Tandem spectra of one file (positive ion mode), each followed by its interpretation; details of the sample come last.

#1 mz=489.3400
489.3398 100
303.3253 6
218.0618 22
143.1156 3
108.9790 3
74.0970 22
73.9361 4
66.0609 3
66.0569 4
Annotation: Ion formula probably C24H50NaO8+. This ion alone may not settle the call. It comes off at 9.9 min.

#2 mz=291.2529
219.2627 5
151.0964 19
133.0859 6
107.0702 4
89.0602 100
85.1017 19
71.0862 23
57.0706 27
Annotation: [M+H]+ of C16H34O4; a weak lead is 2-[2-(2-decoxyethoxy)ethoxy]ethanol, CCCCCCCCCCOCCOCCOCCO or something close to it. Estimated probability 0.53. It comes off at 9.9 min.
Structure candidates for C16H34O4 [M+H]+, most likely first: 2-[2-(2-decoxyethoxy)ethoxy]ethanol, CCCCCCCCCCOCCOCCOCCO 53%; 2-[2-(2-decan-2-yloxyethoxy)ethoxy]ethanol, CCCCCCCCC(C)OCCOCCOCCO 4%; none of these 43%

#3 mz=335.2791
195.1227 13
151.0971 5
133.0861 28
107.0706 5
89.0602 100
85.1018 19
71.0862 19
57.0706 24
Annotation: [M+H]+ of C18H38O5; a weak lead is 2-[2-[2-(2-decoxyethoxy)ethoxy]ethoxy]ethanol, CCCCCCCCCCOCCOCCOCCOCCO or something close to it. Estimated probability 0.70. It comes off at 9.9 min.
Structure candidates for C18H38O5 [M+H]+, most likely first: 2-[2-[2-(2-decoxyethoxy)ethoxy]ethoxy]ethanol, CCCCCCCCCCOCCOCCOCCOCCO 70%; none of these 30%

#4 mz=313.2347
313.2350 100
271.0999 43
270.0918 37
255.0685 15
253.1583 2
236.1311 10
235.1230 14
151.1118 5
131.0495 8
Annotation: The ion is C16H34NaO4+. This ion alone may not settle the call. Some main peaks are unassigned, so the spectrum may be mixed. It comes off at 9.9 min.

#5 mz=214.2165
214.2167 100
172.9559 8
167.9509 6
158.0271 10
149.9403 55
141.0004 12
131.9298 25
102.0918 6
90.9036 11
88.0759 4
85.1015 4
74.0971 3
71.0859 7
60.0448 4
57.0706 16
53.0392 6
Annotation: Peaks explained: 102.0918 C5H12NO+, 88.0759 C4H10NO+, 71.0859 C5H11+, 60.0448 C2H6NO+, 57.0706 C4H9+, 53.0392 C4H5+. Likely formula C13H27NO ([M+H]+, ion C13H28NO+). It comes off at 9.9 min.

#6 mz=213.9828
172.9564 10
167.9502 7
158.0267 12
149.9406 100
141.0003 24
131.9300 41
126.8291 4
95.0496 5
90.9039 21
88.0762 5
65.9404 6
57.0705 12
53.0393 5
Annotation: Reads as inorganic or metal-containing ion. A better scan would help confirm this. Estimated probability 0.78. It comes off at 10.0 min.

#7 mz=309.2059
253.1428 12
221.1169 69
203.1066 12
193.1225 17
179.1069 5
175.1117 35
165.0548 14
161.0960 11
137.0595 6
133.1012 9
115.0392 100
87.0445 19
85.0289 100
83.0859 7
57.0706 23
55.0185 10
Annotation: Peaks explained: 193.1225 C12H17O2+, 175.1117 C12H15O+, 115.0392 C5H7O3+, 87.0445 C4H7O2+, 85.0289 C4H5O2+, 57.0706 C4H9+. Likely formula C18H28O4 ([M+H]+, ion C18H29O4+). Estimated probability 0.83. It comes off at 10.0 min.

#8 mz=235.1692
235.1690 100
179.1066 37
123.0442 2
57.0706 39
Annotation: Losses from the precursor: C4H8 to 179.1066. Likely 3,5-Ditert-butyl-4-hydroxybenzaldehyde, CC(C)(C)c1cc(C=O)cc(C(C)(C)C)c1O (C15H22O2, [M+H]+). Estimated probability 0.88. It comes off at 10.0 min.
Structure candidates for C15H22O2 [M+H]+, most likely first: 3,5-Ditert-butyl-4-hydroxybenzaldehyde, CC(C)(C)c1cc(C=O)cc(C(C)(C)C)c1O 88%; 3,5-Di-tert-butylsalicylaldehyde, CC(C)(C)c1cc(C=O)c(O)c(C(C)(C)C)c1 6%; none of these 6%

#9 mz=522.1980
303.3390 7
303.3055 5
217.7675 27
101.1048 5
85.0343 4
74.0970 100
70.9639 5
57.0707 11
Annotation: Small ions: 74.0970 C4H12N+. Formula candidates: C25H32NO11+ (score 0.09, explains 33%). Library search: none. It comes off at 10.0 min.

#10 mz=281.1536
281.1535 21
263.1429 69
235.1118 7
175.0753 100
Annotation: Losses from the precursor: H2O to 263.1429. Assigned ions: 235.1118 C17H15O+, 175.0753 C11H11O2+. Likely formula C19H20O2 ([M+H]+, ion C19H21O2+). Estimated probability 0.84. It comes off at 10.0 min.

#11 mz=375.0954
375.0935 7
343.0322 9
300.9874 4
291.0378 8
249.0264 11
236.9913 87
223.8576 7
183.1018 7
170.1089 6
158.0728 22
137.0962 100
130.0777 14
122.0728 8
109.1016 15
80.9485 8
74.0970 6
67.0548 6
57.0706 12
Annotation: Small ions: 137.0962 C9H13O+, 109.1016 C8H13+, 74.0970 C4H12N+. Formula candidates: C19H16N2NaO5+ (score 0.12, explains 69%). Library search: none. It comes off at 10.0 min.

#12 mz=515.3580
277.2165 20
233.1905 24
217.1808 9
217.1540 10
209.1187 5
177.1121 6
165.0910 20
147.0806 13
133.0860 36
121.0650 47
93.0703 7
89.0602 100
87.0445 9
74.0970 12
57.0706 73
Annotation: Likely CC(C)(C)CC(C)(C)c1ccc(OCCOCCOCCOCCOCCOCCOCCO)cc1 (C28H50O8, [M+H]+). Estimated probability 0.72. It comes off at 10.0 min.
Structure candidates for C28H50O8 [M+H]+, most likely first: CC(C)(C)CC(C)(C)c1ccc(OCCOCCOCCOCCOCCOCCOCCO)cc1 72%; none of these 28%

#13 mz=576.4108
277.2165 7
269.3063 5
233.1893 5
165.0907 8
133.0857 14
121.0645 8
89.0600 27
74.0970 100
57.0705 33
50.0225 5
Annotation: The ion is C30H58NO9+. A better scan would help confirm this. Estimated probability 0.98. It comes off at 10.0 min.

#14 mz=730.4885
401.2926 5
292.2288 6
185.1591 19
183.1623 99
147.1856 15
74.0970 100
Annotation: Small ions: 74.0970 C4H12N+. Formula candidates: C42H68NO9+ (score 0.43, explains 54%). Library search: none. It comes off at 10.0 min.

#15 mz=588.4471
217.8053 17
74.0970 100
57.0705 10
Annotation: Small ions: 74.0970 C4H12N+, 57.0705 C4H9+. Formula candidates: C32H62NO8+ (score 0.45, explains 55%). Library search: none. It comes off at 10.0 min.

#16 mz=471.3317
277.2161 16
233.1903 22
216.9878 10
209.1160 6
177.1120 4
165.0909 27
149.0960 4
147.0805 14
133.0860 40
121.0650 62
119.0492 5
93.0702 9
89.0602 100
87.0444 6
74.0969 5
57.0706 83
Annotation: Likely CC(C)(C)CC(C)(C)c1ccc(OCCOCCOCCOCCOCCOCCO)cc1 (C26H46O7, [M+H]+). Estimated probability 0.77. It comes off at 10.0 min.
Structure candidates for C26H46O7 [M+H]+, most likely first: CC(C)(C)CC(C)(C)c1ccc(OCCOCCOCCOCCOCCOCCO)cc1 77%; none of these 23%

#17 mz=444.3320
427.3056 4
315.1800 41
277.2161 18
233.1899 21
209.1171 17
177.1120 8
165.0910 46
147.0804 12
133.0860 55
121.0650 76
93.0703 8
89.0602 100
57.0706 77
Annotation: Likely CC(C)(C)CC(C)(C)c1ccc(OCCOCCOCCOCCOCCO)cc1 (C24H42O6, [M+NH4]+). Class: Benzene and substituted derivatives. Estimated probability 0.77. It comes off at 10.0 min.
Structure candidates for C24H42O6 [M+NH4]+, most likely first: CC(C)(C)CC(C)(C)c1ccc(OCCOCCOCCOCCOCCO)cc1 77%; none of these 23%

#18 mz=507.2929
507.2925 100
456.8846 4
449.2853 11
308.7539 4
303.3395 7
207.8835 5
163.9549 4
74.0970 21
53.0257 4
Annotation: The ion is C26H44NaO8+. This ion alone may not settle the call. It comes off at 10.1 min.

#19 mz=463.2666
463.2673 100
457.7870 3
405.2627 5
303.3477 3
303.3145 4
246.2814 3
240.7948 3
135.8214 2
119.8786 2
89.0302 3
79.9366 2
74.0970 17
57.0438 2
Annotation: Ion formula probably C22H35N6O5+. A better scan would help confirm this. It comes off at 10.1 min.

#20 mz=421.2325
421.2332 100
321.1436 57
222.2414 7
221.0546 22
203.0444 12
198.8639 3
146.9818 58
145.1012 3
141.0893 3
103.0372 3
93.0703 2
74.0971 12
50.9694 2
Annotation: Main product ions: 203.0444 C6H13NaO4P+, 146.9818 C2H5NaO4P+. Likely formula C18H39O7P ([M+Na]+, ion C18H39NaO7P+). It comes off at 10.1 min.

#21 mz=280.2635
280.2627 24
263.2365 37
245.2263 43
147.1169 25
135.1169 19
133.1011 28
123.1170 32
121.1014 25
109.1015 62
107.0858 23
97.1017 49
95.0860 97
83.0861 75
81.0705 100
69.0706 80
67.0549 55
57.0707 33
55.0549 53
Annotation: Losses from the precursor: H2O + NH3 to 245.2263. Peaks explained: 109.1015 C8H13+, 95.0860 C7H11+, 83.0861 C6H11+, 81.0705 C6H9+, 69.0706 C5H9+, 67.0549 C5H7+. Tentatively the lipid FA 18:2 amide (C18H33NO, [M+H]+). Estimated probability 0.66. It comes off at 10.1 min.

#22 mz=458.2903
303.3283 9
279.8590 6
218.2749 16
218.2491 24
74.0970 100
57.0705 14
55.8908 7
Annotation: Assigned ions: 74.0970 C4H12N+, 57.0705 C4H9+. Ion formula probably C27H40NO5+. Estimated probability 0.58. It comes off at 10.1 min.
Structure candidates for C27H39NO5 [M+H]+, most likely first: CCN(CC)Cc1cc(C2CCC3(CC2)OOC2(OO3)C3CC4CC(C3)CC2C4)ccc1O 11%; none of these 89%

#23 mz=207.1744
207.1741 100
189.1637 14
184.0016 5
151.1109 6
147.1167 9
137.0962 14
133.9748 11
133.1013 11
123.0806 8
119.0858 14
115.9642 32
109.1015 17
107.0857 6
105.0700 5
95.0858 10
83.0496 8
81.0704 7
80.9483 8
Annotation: Losses from the precursor: H2O to 189.1637. Assigned ions: 189.1637 C14H21+, 137.0962 C9H13O+, 119.0858 C9H11+, 109.1015 C8H13+. Likely formula C14H22O ([M+H]+, ion C14H23O+). Estimated probability 0.74. It comes off at 10.1 min.

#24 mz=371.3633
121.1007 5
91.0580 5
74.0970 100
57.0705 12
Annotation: Assigned ions: 74.0970 C4H12N+, 57.0705 C4H9+. Ion formula probably C22H47N2O2+. Estimated probability 0.86. It comes off at 10.2 min.

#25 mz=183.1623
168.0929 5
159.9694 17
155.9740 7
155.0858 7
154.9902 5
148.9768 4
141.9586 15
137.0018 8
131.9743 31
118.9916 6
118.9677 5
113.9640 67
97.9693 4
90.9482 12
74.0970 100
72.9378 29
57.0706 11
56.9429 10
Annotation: Small ions: 74.0970 C4H12N+. No confident formula. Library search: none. It comes off at 10.2 min.

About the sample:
Source given for the study: environmental samples
Instrument: Q Exactive
Study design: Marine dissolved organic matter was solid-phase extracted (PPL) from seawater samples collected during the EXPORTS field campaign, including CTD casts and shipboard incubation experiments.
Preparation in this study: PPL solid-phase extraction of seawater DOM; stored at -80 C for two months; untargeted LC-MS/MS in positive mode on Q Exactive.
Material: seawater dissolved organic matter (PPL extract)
Setting: CTD cast seawater
Method: LC-MS/MS positive mode, Q Exactive
Dataset: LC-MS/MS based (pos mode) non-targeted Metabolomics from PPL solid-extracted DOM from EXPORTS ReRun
